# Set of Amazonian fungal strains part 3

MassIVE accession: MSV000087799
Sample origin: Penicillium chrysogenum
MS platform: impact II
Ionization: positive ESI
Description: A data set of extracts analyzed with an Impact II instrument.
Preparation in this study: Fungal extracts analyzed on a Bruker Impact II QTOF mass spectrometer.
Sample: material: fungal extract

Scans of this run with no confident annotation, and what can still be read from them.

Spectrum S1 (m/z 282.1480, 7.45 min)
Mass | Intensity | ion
79.0542 | 29 | C6H7+
91.0540 | 63 | C7H7+
103.0543 | 34 | C8H7+
108.0804 | 31 | C7H10N+
130.0655 | 31 | C9H8N+
149.0595 | 34 | C9H9O2+
160.0768 | 30 | C10H10NO+
174.0921 | 75 | C11H12NO+
177.0551 | 49 | 
212.1066 | 56 | C14H14NO+
224.1066 | 37 | C15H14NO+
252.1022 | 162 | C16H14NO2+
253.1063 | 30 | 
282.1487 | 1000 | C18H20NO2+ precursor
Assignment: Best ion formula, uncertain: C18H20NO2+. Estimated probability 0.84.

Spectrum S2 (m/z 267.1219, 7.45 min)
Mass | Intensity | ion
69.0698 | 392 | C5H9+
79.0544 | 370 | C6H7+
83.0128 | 582 | C4H3O2+
91.0545 | 441 | C7H7+
95.0494 | 938 | C6H7O+
97.0648 | 360 | C6H9O+
125.0599 | 1000 | C7H9O2+
137.0596 | 390 | C8H9O2+
153.0550 | 685 | C8H9O3+
165.0550 | 357 | C9H9O3+
178.0320 | 723 | 
179.0343 | 396 | C9H7O4+
220.0791 | 442 | 
221.1174 | 667 | C13H17O3+
Assignment: Likely formula C14H18O5 ([M+H]+, ion C14H19O5+). Estimated probability 0.85.

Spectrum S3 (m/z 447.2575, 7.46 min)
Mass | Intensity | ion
77.0385 | 65 | C6H5+
89.0599 | 591 | C4H9O2+
91.0543 | 130 | C7H7+
93.0699 | 325 | C7H9+
95.0493 | 98 | C6H7O+
103.0545 | 127 | C8H7+
121.0652 | 1000 | C8H9O+
122.0685 | 69 | 
133.0861 | 456 | C6H13O3+
147.0812 | 54 | C10H11O+
165.0909 | 485 | C10H13O2+
177.1120 | 127 | C8H17O4+
209.1176 | 140 | C12H17O3+
233.1186 | 49 | C14H17O3+
Assignment: Tentatively OCCOCCOCCOCCOCCOCCOCCOCCOc1ccccc1 (C22H38O9, [M+H]+). Estimated probability 0.61.
Structure candidates for C22H38O9 [M+H]+, most likely first: OCCOCCOCCOCCOCCOCCOCCOCCOc1ccccc1, p=0.61 | none of these, p=0.39

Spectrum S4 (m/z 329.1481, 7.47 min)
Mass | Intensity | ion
65.0387 | 68 | C5H5+
67.0545 | 328 | C5H7+
69.0695 | 83 | C5H9+
95.0494 | 1000 | C6H7O+
96.0529 | 71 | 
122.0614 | 62 | 
130.0659 | 65 | C9H8N+
144.0453 | 58 | C9H6NO+
167.0612 | 108 | C11H7N2+
201.0659 | 69 | C11H9N2O2+
217.1232 | 70 | C14H17O2+
225.1382 | 112 | C15H17N2+
229.0608 | 114 | C12H9N2O3+
282.1487 | 63 | 
Assignment: Likely formula C18H20N2O4 ([M+H]+, ion C18H21N2O4+). Estimated probability 0.83.

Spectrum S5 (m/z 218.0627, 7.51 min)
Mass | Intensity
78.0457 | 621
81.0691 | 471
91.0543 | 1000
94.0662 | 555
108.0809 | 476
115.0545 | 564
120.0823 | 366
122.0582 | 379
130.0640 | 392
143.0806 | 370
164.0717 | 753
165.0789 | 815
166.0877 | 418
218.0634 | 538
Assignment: Low-mass fragments fit 115.0545 C9H7+, 94.0662 C6H8N+, 91.0543 C7H7+. Commonly read as 91.0543 (benzyl or tropylium), though other structures fit. No confident formula. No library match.

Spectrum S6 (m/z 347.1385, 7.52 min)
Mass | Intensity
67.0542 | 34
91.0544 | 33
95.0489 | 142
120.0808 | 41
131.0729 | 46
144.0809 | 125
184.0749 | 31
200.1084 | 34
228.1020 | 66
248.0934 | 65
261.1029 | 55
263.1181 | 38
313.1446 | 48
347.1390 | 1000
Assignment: Low-mass fragments fit 144.0809 C10H10N+, 120.0808 C8H10N+, 91.0544 C7H7+, 67.0542 C5H7+. Commonly read as 120.0808 (phenylalanine immonium), 91.0544 (benzyl or tropylium), though other structures fit. No confident formula. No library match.

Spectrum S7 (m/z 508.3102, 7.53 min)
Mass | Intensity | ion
89.0598 | 384 | C4H9O2+
91.0543 | 92 | C7H7+
93.0699 | 241 | C7H9+
121.0647 | 1000 | C8H9O+
122.0680 | 73 | 
133.0862 | 376 | C6H13O3+
143.0928 | 79 | 
165.0912 | 303 | C10H13O2+
177.1123 | 217 | C8H17O4+
209.1175 | 192 | C12H17O3+
253.1433 | 67 | C14H21O4+
491.2844 | 792 | C24H43O10+
492.2881 | 187 | 
508.3111 | 342 | C24H46NO10+ precursor
Assignment: Likely OCCOCCOCCOCCOCCOCCOCCOCCOCCOc1ccccc1 (C24H42O10, [M+NH4]+). Estimated probability 0.74.
Structure candidates for C24H42O10 [M+NH4]+, most likely first: OCCOCCOCCOCCOCCOCCOCCOCCOCCOc1ccccc1, p=0.74 | none of these, p=0.26

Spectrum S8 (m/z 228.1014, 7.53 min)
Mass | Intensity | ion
86.0593 | 356 | C4H8NO+
115.0546 | 184 | C9H7+
117.0591 | 252 | 
128.0534 | 229 | 
128.0811 | 418 | 
142.0642 | 197 | 
154.0655 | 244 | C11H8N+
165.0635 | 184 | 
167.0731 | 373 | C12H9N+•
169.0630 | 215 | 
170.0614 | 188 | 
184.1014 | 246 | 
186.0916 | 1000 | C12H12NO+
187.0953 | 320 | 
Assignment: Best ion formula, uncertain: C14H14NO2+. Estimated probability 0.90.
